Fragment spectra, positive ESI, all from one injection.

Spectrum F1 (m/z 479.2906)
79.0541,"13" <C6H7+>
93.0702,"10" <C7H9+>
107.0489,"28" <C7H7O+>
121.1013,"15" <C9H13+>
131.0857,"7" <C10H11+>
140.0703,"14" <C7H10NO2+>
165.0656,"16" <C8H9N2O2+>
183.0768,"21" <C8H11N2O3+>
477.2731,"38"
479.2889,"100" <C29H39N2O4+ precursor>
Result: Likely formula C29H38N2O4 ([M+H]+, ion C29H39N2O4+). RT 1104 s.
Candidates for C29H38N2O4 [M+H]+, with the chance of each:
0.19 Ikarugamycin, CCC1C(C)CC2C1C=CC1C3CC=CC(=O)NCCCC4NC(=O)C(=C(O)C=CC3CC12)C4=O
0.13 pactamide C, CCC1CC2CC3C=CC=CC(=O)NCCCC4NC(=O)C(=C4O)C(=O)C=CC=CCC3C2C1C
0.68 none of these

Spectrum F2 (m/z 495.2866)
107.0489,"22" <C7H7O+>
109.1019,"11" <C8H13+>
122.0610,"7"
139.0856,"11" <C7H11N2O+>
145.0648,"11" <C10H9O+>
147.1162,"6" <C11H15+>
183.0769,"18" <C8H11N2O3+>
229.1591,"12" <C16H21O+>
477.2733,"37" <C29H37N2O4+ (H2O lost)>
495.2841,"100" <C29H39N2O5+ precursor>
Result: Likely formula C29H38N2O5 ([M+H]+, ion C29H39N2O5+). RT 1105 s.
Candidates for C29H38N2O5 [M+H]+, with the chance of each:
0.10 Ikarugamycin epoxide, CCC1C(C)CC2C3CC4C=CC(O)=C5C(=O)NC(CCCNC(=O)C=CCC4C3C3OC3C12)C5=O
0.10 Xanthobaccin C, CCC1CC2CC3C4CC=CC(=O)NCCCC5NC(=O)C(=C5O)C(=O)C=CC4CC(=O)C3C2C1C
0.80 none of these

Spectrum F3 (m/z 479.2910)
79.0545,"16" <C6H7+>
107.0496,"27" <C7H7O+>
109.1012,"13" <C8H13+>
121.1016,"16" <C9H13+>
140.0703,"12" <C7H10NO2+>
157.0990,"10"
165.0661,"16" <C8H9N2O2+>
183.0764,"20" <C8H11N2O3+>
477.2751,"39"
479.2894,"100" <C29H39N2O4+ precursor>
Result: Likely formula C29H38N2O4 ([M+H]+, ion C29H39N2O4+). RT 1106 s.
Candidates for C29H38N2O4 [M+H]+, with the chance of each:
0.19 Ikarugamycin, CCC1C(C)CC2C1C=CC1C3CC=CC(=O)NCCCC4NC(=O)C(=C(O)C=CC3CC12)C4=O
0.13 pactamide C, CCC1CC2CC3C=CC=CC(=O)NCCCC4NC(=O)C(=C4O)C(=O)C=CC=CCC3C2C1C
0.68 none of these

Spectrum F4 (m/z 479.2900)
79.0545,"28" <C6H7+>
107.0493,"43" <C7H7O+>
109.1013,"16" <C8H13+>
121.1010,"17" <C9H13+>
133.0649,"10" <C9H9O+>
139.0863,"20" <C7H11N2O+>
157.0996,"11"
165.0658,"22" <C8H9N2O2+>
183.0769,"25" <C8H11N2O3+>
479.2897,"100" <C29H39N2O4+ precursor>
Result: Likely formula C29H38N2O4 ([M+H]+, ion C29H39N2O4+). RT 1119 s.
Candidates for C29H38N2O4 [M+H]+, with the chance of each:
0.18 Ikarugamycin, CCC1C(C)CC2C1C=CC1C3CC=CC(=O)NCCCC4NC(=O)C(=C(O)C=CC3CC12)C4=O
0.13 pactamide C, CCC1CC2CC3C=CC=CC(=O)NCCCC4NC(=O)C(=C4O)C(=O)C=CC=CCC3C2C1C
0.69 none of these

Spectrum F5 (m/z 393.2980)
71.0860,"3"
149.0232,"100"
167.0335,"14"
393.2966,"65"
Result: Best ion formula, uncertain: C22H42NaO4+. RT 1129 s.

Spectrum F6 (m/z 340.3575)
69.0698,"3" <C5H9+>
74.0602,"3" <C3H8NO+>
83.0853,"6" <C6H11+>
88.0755,"17" <C4H10NO+>
95.0854,"4" <C7H11+>
97.1013,"4" <C7H13+>
102.0913,"11" <C5H12NO+>
116.1075,"3" <C6H14NO+>
338.3412,"15"
340.3569,"100" <C22H46NO+ precursor>
Result: [M+H]+ of C22H45NO; a weak lead is Docosanamide, CCCCCCCCCCCCCCCCCCCCCC(N)=O or something close to it. Class: Fatty Acyls. RT 1207 s.
Candidates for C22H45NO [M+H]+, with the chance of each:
0.68 Docosanamide, CCCCCCCCCCCCCCCCCCCCCC(N)=O
0.32 none of these

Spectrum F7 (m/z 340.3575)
69.0696,"2" <C5H9+>
74.0603,"3" <C3H8NO+>
83.0854,"3" <C6H11+>
88.0755,"16" <C4H10NO+>
95.0855,"3" <C7H11+>
97.1012,"3" <C7H13+>
102.0910,"11" <C5H12NO+>
116.1071,"4" <C6H14NO+>
338.3411,"10"
340.3568,"100" <C22H46NO+ precursor>
Result: [M+H]+ of C22H45NO; a weak lead is Docosanamide, CCCCCCCCCCCCCCCCCCCCCC(N)=O or something close to it. Class: Fatty Acyls. RT 1209 s.
Candidates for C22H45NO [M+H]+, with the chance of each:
0.68 Docosanamide, CCCCCCCCCCCCCCCCCCCCCC(N)=O
0.32 none of these

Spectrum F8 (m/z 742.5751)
81.0695,"17" <C6H9+>
95.0855,"4" <C7H11+>
109.1008,"4" <C8H13+>
137.1329,"6" <C10H17+>
196.0964,"100" <C10H14NO3+>
742.5765,"25" <C42H81NO7P+ precursor>
Result: Best ion formula, uncertain: C42H81NO7P+. RT 1309 s.

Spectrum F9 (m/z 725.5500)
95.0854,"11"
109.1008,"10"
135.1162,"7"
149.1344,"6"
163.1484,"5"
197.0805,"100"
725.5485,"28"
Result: Low-mass fragments fit 163.1484 C12H19+, 135.1162 C10H15+, 109.1008 C8H13+, 95.0854 C7H11+. No confident formula. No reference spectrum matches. RT 1375 s.

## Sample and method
Source: Pseudoalteromonas
MS platform: impact II
Sample metadata: medium: agar; strain: DL2-H1; extract: Lyophilized
Study: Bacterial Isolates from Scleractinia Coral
